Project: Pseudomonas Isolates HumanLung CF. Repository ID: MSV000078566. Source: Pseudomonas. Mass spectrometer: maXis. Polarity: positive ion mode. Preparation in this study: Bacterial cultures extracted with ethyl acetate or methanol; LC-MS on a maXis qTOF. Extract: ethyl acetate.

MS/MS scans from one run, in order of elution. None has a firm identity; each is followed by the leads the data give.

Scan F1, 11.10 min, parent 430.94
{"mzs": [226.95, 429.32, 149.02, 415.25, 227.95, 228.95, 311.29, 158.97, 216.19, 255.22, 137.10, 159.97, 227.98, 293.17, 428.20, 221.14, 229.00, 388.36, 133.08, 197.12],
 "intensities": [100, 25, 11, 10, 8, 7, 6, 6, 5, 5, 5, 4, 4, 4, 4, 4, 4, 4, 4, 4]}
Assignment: Reads as inorganic or metal-containing ion. This scan alone may not settle the call. Confidence 0.65.

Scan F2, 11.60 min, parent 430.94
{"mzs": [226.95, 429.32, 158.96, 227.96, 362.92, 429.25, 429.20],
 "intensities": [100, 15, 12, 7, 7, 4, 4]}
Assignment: Reads as inorganic or metal-containing ion. Confidence 0.80.

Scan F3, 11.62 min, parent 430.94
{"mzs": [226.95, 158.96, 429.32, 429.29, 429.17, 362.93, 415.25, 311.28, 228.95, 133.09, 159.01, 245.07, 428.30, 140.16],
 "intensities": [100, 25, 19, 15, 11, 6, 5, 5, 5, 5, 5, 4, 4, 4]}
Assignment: Reads as inorganic or metal-containing ion. Confidence 0.80.

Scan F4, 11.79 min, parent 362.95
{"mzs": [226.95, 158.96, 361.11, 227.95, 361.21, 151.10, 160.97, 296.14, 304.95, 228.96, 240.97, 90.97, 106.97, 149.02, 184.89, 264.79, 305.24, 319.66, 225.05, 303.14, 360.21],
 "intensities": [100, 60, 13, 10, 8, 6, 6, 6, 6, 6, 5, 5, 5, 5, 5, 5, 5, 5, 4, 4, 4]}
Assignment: Reads as inorganic or metal-containing ion. Confidence 0.80.

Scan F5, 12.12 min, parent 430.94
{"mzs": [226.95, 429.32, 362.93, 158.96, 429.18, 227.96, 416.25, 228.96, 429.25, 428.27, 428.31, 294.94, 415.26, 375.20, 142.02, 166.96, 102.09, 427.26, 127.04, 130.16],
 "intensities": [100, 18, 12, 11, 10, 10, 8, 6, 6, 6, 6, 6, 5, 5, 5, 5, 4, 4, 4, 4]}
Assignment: Reads as inorganic or metal-containing ion. This scan alone may not settle the call. Confidence 0.63.

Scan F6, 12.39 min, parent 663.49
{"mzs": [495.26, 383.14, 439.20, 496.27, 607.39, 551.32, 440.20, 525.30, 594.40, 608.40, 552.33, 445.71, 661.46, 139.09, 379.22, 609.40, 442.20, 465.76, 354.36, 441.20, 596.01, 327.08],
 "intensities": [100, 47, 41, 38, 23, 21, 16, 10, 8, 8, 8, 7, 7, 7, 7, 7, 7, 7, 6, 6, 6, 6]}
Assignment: Ion formula probably C36H68N2NaO7+. The call may need more than this one scan.

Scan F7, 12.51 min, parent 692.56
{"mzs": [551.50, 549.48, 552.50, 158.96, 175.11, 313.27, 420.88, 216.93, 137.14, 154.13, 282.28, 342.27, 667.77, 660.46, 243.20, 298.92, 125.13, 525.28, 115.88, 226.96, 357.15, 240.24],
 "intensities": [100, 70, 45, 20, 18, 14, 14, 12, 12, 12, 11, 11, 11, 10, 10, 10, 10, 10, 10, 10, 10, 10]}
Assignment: Ion formula probably C38H79NO7P+. This scan alone may not settle the call.

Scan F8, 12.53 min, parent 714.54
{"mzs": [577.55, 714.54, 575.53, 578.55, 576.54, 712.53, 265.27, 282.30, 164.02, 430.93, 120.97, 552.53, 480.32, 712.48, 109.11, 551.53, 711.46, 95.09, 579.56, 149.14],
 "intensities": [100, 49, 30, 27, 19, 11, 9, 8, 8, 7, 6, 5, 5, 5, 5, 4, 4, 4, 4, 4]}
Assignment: Ion formula probably C38H78NNaO7P+. This ion alone may not settle the call. Confidence 0.72.
